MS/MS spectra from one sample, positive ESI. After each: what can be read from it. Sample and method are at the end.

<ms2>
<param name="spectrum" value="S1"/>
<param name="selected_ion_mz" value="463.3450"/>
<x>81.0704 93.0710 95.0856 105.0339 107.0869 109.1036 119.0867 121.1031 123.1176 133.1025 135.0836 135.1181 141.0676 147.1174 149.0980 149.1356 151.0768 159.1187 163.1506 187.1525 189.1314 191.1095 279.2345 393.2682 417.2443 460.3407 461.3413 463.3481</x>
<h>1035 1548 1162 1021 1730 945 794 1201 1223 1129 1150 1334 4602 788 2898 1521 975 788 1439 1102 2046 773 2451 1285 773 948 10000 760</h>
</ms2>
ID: Best ion formula, uncertain: C28H47O5+. It comes off at 396 s.

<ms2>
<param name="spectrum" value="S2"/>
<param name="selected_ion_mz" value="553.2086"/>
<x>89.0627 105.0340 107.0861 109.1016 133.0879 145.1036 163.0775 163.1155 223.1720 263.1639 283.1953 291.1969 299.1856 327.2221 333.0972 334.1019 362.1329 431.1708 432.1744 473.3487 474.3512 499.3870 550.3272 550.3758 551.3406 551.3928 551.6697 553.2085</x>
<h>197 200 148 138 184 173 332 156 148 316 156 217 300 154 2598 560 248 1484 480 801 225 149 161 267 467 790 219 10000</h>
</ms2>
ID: Best ion formula, uncertain: C28H34NaO10+. It comes off at 407 s.
Peaks: 105.0340 C7H5O+; 107.0861 C8H11+; 109.1016 C8H13+; 133.0879 C6H13O3+; 145.1036 C11H13+; 163.0775 C10H11O2+; 223.1720 C14H23O2+; 263.1639 C14H24NaO3+; 553.2085 precursor

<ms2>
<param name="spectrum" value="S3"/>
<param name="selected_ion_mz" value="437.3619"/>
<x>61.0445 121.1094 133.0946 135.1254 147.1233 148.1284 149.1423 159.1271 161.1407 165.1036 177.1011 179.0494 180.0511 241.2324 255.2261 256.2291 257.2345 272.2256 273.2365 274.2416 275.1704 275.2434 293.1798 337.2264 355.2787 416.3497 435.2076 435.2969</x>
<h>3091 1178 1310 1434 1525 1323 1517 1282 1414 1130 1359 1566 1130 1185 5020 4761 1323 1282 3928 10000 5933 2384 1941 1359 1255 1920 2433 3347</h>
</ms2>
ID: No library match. No confident formula. Low-mass fragments fit 161.1407 C6H17N4O+. It comes off at 417 s.

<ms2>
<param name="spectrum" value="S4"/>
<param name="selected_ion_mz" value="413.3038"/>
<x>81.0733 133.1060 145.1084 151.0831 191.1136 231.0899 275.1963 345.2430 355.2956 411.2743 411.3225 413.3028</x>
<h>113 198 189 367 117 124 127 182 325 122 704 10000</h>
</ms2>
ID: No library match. No confident formula. Mass differences fit C5H8 to 345.2430. Low-mass fragments fit 145.1084 C5H13N4O+. It comes off at 452 s.

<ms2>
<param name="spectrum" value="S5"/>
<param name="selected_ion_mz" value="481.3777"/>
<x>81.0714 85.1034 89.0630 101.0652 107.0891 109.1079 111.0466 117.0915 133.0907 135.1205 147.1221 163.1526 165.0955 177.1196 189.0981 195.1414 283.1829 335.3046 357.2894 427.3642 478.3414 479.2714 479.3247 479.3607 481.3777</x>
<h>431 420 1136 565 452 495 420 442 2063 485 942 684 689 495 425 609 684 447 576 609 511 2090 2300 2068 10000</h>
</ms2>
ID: Best ion formula, uncertain: C25H53O8+. This spectrum alone may not be enough to confirm it. It comes off at 467 s.

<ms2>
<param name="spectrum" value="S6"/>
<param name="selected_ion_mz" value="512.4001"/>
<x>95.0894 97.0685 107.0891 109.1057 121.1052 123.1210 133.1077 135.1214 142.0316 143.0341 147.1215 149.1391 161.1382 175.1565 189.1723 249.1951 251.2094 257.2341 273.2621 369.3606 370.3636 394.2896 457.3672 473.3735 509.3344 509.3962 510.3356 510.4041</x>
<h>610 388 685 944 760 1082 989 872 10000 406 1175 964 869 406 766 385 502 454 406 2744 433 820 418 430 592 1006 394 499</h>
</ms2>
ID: Best ion formula, uncertain: C29H54NO6+. Some main peaks are unassigned, so the spectrum may be mixed. It comes off at 468 s.

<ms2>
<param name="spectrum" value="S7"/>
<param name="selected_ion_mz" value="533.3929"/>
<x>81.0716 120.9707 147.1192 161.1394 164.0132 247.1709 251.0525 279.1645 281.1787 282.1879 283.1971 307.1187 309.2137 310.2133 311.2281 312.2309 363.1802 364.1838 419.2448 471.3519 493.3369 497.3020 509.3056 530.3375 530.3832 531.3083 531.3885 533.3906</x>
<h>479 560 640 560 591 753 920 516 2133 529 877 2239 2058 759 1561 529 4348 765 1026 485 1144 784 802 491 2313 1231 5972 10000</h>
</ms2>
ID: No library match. No confident formula. Low-mass fragments fit 147.1192 C11H15+, 81.0716 C6H9+. It comes off at 480 s.

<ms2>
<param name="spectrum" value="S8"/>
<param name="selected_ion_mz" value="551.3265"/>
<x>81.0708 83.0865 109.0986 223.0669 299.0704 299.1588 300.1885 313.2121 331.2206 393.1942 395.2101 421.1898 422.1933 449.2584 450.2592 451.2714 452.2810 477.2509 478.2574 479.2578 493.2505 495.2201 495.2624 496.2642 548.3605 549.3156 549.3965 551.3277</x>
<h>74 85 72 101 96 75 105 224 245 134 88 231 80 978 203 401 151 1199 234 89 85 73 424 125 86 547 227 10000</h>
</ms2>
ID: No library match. No confident formula. Mass differences fit C4H8 to 495.2624. Low-mass fragments fit 83.0865 C6H11+, 81.0708 C6H9+. It comes off at 505 s.

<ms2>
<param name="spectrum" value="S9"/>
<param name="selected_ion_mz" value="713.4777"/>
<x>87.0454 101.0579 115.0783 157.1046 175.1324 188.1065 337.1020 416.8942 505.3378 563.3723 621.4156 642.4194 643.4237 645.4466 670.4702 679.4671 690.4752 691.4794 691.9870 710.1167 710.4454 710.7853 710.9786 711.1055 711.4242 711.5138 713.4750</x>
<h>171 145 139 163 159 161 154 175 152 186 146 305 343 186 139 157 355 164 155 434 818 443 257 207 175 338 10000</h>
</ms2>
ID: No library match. No confident formula. Mass differences fit HNCO to 670.4702. Low-mass fragments fit 87.0454 C4H7O2+. It comes off at 560 s.

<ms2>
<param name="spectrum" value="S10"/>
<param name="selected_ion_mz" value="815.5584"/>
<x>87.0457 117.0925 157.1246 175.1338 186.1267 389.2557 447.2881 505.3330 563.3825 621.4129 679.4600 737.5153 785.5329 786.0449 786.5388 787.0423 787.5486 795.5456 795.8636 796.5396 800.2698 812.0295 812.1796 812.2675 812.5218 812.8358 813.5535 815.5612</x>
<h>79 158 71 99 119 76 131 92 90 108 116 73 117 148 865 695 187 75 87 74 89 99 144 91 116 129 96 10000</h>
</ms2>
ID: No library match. No confident formula. Low-mass fragments fit 157.1246 C9H17O2+, 117.0925 C6H13O2+, 87.0457 C4H7O2+. It comes off at 584 s.

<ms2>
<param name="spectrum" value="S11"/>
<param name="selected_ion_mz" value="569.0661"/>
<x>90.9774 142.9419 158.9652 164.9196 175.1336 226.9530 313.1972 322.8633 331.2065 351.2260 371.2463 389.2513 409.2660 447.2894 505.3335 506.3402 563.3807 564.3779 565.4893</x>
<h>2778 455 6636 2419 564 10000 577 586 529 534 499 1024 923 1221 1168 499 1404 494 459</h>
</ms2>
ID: Likely inorganic or metal-containing ion. It comes off at 604 s.

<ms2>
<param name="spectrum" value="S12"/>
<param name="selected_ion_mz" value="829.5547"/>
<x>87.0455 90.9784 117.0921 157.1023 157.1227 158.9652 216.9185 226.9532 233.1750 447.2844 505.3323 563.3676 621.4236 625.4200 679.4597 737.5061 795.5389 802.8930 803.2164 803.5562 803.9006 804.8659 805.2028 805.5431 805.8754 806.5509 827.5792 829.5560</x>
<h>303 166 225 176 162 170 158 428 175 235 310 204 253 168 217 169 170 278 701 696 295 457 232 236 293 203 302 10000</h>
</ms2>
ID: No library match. No confident formula. Low-mass fragments fit 157.1023 C12H13+, 87.0455 C4H7O2+. It comes off at 607 s.

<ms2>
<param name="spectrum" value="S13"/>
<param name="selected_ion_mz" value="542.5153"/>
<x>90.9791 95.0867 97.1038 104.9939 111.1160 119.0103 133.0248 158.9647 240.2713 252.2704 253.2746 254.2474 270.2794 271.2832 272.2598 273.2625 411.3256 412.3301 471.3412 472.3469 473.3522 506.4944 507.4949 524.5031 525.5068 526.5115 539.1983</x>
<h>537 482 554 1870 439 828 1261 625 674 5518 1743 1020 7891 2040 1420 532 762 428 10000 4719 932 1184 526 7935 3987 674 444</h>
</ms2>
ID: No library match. No confident formula. Mass differences fit H2O to 524.5031, 2 H2O to 506.4944. It comes off at 622 s.

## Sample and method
Sample origin: Homo sapiens
Mass spectrometer: impact
Method: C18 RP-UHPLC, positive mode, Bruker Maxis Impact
Material: Stool
Study: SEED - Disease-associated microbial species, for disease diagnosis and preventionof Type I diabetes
